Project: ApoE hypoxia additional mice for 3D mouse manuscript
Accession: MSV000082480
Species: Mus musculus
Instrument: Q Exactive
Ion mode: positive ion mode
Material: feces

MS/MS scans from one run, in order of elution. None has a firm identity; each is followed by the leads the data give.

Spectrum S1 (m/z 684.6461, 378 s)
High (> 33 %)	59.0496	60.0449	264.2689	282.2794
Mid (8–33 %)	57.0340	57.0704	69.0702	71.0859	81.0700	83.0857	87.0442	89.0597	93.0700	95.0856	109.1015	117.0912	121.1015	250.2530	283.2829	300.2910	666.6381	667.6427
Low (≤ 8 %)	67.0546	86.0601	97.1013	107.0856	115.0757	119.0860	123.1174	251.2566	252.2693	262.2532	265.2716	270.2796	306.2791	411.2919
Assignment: Mass differences fit H2O to 666.6381. Low-mass fragments fit 121.1015 C9H13+, 119.0860 C9H11+, 117.0912 C6H13O2+, 115.0757 C6H11O2+, 109.1015 C8H13+, 107.0856 C8H11+, 97.1013 C7H13+, 95.0856 C7H11+, 93.0700 C7H9+, 89.0597 C4H9O2+, 87.0442 C4H7O2+, 86.0601 C4H8NO+, 83.0857 C6H11+, 81.0700 C6H9+, 71.0859 C5H11+, 69.0702 C5H9+, 67.0546 C5H7+, 60.0449 C2H6NO+, 59.0496 C3H7O+, 57.0704 C4H9+, 57.0340 C3H5O+. No formula scored well. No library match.

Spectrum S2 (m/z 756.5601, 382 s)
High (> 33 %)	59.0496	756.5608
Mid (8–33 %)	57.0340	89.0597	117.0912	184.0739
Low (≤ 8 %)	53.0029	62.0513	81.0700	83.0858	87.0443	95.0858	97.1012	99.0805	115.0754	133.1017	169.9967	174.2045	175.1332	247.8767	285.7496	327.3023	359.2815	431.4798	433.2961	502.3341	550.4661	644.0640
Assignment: Low-mass fragments fit 133.1017 C10H13+, 117.0912 C6H13O2+, 115.0754 C6H11O2+, 99.0805 C6H11O+, 95.0858 C7H11+, 89.0597 C4H9O2+, 87.0443 C4H7O2+, 81.0700 C6H9+, 59.0496 C3H7O+, 57.0340 C3H5O+. No formula scored well. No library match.

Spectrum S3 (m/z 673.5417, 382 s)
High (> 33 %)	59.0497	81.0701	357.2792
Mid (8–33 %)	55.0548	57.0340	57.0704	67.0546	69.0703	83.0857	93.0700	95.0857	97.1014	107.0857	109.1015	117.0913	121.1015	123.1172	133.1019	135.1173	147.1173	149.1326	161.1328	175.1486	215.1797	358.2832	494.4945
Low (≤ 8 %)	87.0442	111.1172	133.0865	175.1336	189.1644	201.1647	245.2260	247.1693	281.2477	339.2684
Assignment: Likely formula C42H72O6 ([M+H]+, ion C42H73O6+). Estimated probability 0.71.
Peaks:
- 55.0548 = C4H7+
- 57.0340 = C3H5O+
- 57.0704 = C4H9+
- 59.0497 = C3H7O+
- 67.0546 = C5H7+
- 69.0703 = C5H9+
- 81.0701 = C6H9+
- 83.0857 = C6H11+
- 87.0442 = C4H7O2+
- 93.0700 = C7H9+
- 95.0857 = C7H11+
- 97.1014 = C7H13+
- 107.0857 = C8H11+
- 109.1015 = C8H13+
- 111.1172 = C8H15+
- 117.0913 = C6H13O2+
- 121.1015 = C9H13+
- 123.1172 = C9H15+
- 133.1019 = C10H13+
- 135.1173 = C10H15+
- 147.1173 = C11H15+
- 149.1326 = C11H17+
- 161.1328 = C12H17+
- 175.1336 = C9H19O3+
- 175.1486 = C13H19+
- 189.1644 = C14H21+
- 201.1647 = C15H21+
- 215.1797 = C16H23+
- 245.2260 = C18H29+
- 247.1693 = C16H23O2+
- 281.2477 = C18H33O2+
- 339.2684 = C24H35O+
- 357.2792 = C24H37O2+

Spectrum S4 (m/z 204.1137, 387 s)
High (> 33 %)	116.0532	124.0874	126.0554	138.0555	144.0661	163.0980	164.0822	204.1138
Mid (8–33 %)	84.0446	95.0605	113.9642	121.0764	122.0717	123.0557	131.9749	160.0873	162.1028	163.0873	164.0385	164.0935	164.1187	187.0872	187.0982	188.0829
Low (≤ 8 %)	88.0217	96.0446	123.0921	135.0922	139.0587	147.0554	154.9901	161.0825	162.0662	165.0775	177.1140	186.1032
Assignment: Best ion formula, uncertain: C11H14N3O+. The call may need more than this one scan.

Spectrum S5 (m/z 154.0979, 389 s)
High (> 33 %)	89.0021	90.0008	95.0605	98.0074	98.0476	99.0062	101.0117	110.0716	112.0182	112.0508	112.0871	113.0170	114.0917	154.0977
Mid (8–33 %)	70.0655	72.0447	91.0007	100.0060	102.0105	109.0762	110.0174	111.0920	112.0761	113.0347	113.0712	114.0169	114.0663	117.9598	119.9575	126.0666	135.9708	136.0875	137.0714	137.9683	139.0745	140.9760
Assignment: The ion is C7H12N3O+. Much of the strong signal is not assigned to this ion.

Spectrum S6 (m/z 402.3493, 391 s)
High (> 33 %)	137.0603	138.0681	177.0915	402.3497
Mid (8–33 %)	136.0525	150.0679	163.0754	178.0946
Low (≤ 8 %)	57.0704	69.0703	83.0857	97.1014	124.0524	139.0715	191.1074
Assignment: Low-mass fragments fit 137.0603 C8H9O2+, 83.0857 C6H11+, 69.0703 C5H9+. No formula scored well. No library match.

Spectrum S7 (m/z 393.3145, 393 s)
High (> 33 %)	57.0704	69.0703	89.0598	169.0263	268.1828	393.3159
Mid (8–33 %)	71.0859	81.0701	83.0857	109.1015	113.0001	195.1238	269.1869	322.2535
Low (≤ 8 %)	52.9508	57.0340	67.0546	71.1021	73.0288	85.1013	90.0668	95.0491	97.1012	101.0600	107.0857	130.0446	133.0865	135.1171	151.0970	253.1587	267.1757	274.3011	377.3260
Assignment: Best ion formula, uncertain: C28H41O+. Estimated probability 0.70.
Peaks:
- 57.0340 = C3H5O+
- 57.0704 = C4H9+
- 67.0546 = C5H7+
- 69.0703 = C5H9+
- 71.0859 = C5H11+
- 81.0701 = C6H9+
- 83.0857 = C6H11+
- 85.1013 = C6H13+
- 95.0491 = C6H7O+
- 97.1012 = C7H13+
- 107.0857 = C8H11+
- 109.1015 = C8H13+
- 135.1171 = C10H15+
- 253.1587 = C18H21O+
- 267.1757 = C19H23O+
- 268.1828 = C19H24O+•
- 393.3159 = C28H41O+ (precursor)

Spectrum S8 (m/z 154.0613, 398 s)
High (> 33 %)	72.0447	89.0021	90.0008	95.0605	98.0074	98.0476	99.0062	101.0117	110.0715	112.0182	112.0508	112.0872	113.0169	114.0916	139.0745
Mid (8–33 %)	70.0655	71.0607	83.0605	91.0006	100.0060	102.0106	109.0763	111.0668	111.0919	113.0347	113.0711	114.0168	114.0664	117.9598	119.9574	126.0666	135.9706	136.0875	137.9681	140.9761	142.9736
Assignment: Best ion formula, uncertain: C6H8N3O2+. Much of the strong signal is not assigned to this ion.

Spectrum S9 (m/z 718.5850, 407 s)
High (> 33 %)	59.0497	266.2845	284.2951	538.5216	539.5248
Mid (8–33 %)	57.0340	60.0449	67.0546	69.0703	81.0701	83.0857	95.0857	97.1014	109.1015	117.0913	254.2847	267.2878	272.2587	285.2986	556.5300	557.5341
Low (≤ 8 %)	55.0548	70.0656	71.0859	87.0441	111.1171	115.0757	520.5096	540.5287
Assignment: A weak lead: HexCer 34:0;O3, C40H79NO9, [M+H]+. Estimated probability 0.52.
Peaks:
- 55.0548 = C4H7+
- 57.0340 = C3H5O+
- 59.0497 = C3H7O+
- 60.0449 = C2H6NO+
- 67.0546 = C5H7+
- 69.0703 = C5H9+
- 70.0656 = C4H8N+
- 71.0859 = C5H11+
- 81.0701 = C6H9+
- 83.0857 = C6H11+
- 87.0441 = C4H7O2+
- 95.0857 = C7H11+
- 97.1014 = C7H13+
- 109.1015 = C8H13+
- 111.1171 = C8H15+
- 115.0757 = C6H11O2+
- 117.0913 = C6H13O2+
- 254.2847 = C17H36N+
- 266.2845 = C18H36N+
- 272.2587 = C16H34NO2+
- 284.2951 = C18H38NO+
- 520.5096 = C34H66NO2+
- 538.5216 = C34H68NO3+
- 556.5300 = C34H70NO4+

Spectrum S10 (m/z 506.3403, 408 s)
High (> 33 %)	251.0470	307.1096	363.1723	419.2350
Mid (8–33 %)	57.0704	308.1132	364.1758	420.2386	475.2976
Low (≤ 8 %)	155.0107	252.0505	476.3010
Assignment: Mass differences fit CH5N to 475.2976. Low-mass fragments fit 57.0704 C4H9+. No formula scored well. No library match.

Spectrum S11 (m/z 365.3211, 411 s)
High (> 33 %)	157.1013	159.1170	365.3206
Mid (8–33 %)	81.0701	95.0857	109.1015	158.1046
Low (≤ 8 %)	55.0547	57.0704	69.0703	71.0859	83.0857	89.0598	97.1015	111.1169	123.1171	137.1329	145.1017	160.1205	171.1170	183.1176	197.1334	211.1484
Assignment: Best ion formula, uncertain: C27H41+. Estimated probability 0.78.
Peaks:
- 55.0547 = C4H7+
- 57.0704 = C4H9+
- 69.0703 = C5H9+
- 71.0859 = C5H11+
- 81.0701 = C6H9+
- 83.0857 = C6H11+
- 95.0857 = C7H11+
- 97.1015 = C7H13+
- 109.1015 = C8H13+
- 111.1169 = C8H15+
- 123.1171 = C9H15+
- 137.1329 = C10H17+
- 145.1017 = C11H13+
- 157.1013 = C12H13+
- 159.1170 = C12H15+
- 171.1170 = C13H15+
- 183.1176 = C14H15+
- 197.1334 = C15H17+
- 211.1484 = C16H19+
- 365.3206 = C27H41+ (precursor)

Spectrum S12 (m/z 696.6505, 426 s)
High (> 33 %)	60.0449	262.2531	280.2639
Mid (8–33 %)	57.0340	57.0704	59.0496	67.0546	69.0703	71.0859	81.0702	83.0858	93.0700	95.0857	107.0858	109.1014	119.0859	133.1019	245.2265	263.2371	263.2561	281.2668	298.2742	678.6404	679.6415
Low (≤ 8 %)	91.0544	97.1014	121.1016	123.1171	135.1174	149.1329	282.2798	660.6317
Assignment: Likely formula C43H85NO5 ([M+H]+, ion C43H86NO5+). Estimated probability 0.85.
Peaks:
- 57.0340 = C3H5O+
- 57.0704 = C4H9+
- 59.0496 = C3H7O+
- 60.0449 = C2H6NO+
- 67.0546 = C5H7+
- 69.0703 = C5H9+
- 71.0859 = C5H11+
- 81.0702 = C6H9+
- 83.0858 = C6H11+
- 91.0544 = C7H7+
- 93.0700 = C7H9+
- 95.0857 = C7H11+
- 97.1014 = C7H13+
- 107.0858 = C8H11+
- 109.1014 = C8H13+
- 119.0859 = C9H11+
- 121.1016 = C9H13+
- 123.1171 = C9H15+
- 133.1019 = C10H13+
- 135.1174 = C10H15+
- 149.1329 = C11H17+
- 245.2265 = C18H29+
- 262.2531 = C18H32N+
- 263.2371 = C18H31O+
- 280.2639 = C18H34NO+
- 282.2798 = C18H36NO+
- 298.2742 = C18H36NO2+
- 660.6317 = C43H82NO3+ loss of 2 H2O
- 678.6404 = C43H84NO4+ loss of H2O

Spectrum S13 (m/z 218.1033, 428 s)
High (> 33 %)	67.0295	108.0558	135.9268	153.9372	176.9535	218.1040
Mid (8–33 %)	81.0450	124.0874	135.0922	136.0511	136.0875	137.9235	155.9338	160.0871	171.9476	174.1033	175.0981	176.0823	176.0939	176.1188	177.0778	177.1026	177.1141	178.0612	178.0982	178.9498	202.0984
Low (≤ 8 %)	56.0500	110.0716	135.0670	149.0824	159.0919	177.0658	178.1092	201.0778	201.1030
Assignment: Mass differences fit C2H2O to 176.0939. Low-mass fragments fit 174.1033 C10H12N3+, 160.0871 C9H10N3+, 159.0919 C10H11N2+, 149.0824 C7H9N4+, 136.0875 C7H10N3+, 135.0922 C8H11N2+, 135.0670 C6H7N4+, 124.0874 C6H10N3+, 110.0716 C5H8N3+, 108.0558 C5H6N3+, 81.0450 C4H5N2+, 67.0295 C3H3N2+, 56.0500 C3H6N+. No formula scored well. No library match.

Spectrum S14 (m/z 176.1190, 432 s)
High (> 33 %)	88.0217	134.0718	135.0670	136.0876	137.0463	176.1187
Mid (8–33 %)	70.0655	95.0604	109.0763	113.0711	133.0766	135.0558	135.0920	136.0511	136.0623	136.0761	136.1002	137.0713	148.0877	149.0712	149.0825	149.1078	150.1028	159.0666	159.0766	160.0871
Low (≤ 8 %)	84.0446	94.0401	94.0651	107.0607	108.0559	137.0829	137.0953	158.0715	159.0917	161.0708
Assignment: Best ion formula, uncertain: C10H14N3+. The call may need more than this one scan.

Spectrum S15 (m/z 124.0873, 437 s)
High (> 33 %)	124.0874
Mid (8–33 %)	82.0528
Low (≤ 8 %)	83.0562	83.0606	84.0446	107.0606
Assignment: Best ion formula, uncertain: C6H10N3+. Estimated probability 0.86.
Peaks:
- 83.0606 = C4H7N2+ loss of C2H3N
- 107.0606 = C6H7N2+ loss of NH3
- 124.0874 = C6H10N3+ (precursor)

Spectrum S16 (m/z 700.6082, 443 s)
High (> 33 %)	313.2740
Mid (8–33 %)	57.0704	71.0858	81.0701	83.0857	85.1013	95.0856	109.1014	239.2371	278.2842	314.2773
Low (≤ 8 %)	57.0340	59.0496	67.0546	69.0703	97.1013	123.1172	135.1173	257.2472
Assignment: Likely formula C41H78O7 ([M+NH4]+, ion C41H82NO7+). Estimated probability 0.74.
Peaks:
- 57.0340 = C3H5O+
- 57.0704 = C4H9+
- 59.0496 = C3H7O+
- 67.0546 = C5H7+
- 69.0703 = C5H9+
- 71.0858 = C5H11+
- 81.0701 = C6H9+
- 83.0857 = C6H11+
- 85.1013 = C6H13+
- 95.0856 = C7H11+
- 97.1013 = C7H13+
- 109.1014 = C8H13+
- 123.1172 = C9H15+
- 135.1173 = C10H15+
- 239.2371 = C16H31O+
- 257.2472 = C16H33O2+
- 278.2842 = C19H36N+
- 313.2740 = C19H37O3+
